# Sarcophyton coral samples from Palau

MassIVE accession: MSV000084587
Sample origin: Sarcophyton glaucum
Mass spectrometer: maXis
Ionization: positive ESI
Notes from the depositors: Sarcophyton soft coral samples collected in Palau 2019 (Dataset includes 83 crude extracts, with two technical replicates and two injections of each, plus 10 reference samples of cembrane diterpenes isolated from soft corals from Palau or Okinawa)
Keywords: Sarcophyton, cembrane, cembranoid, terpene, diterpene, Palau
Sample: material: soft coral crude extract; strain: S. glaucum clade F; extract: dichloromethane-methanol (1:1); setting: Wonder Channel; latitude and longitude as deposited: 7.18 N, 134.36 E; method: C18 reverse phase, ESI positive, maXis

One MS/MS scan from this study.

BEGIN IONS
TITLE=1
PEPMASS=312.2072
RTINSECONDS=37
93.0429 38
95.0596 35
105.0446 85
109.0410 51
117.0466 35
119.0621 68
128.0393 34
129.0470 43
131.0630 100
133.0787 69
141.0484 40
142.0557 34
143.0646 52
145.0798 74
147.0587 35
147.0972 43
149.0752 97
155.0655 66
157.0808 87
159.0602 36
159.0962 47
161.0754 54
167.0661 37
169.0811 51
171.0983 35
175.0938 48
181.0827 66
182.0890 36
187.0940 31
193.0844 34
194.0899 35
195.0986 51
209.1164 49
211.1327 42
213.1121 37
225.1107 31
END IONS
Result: Low-mass fragments fit 105.0446 C6H5N2+. Formula: undetermined. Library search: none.
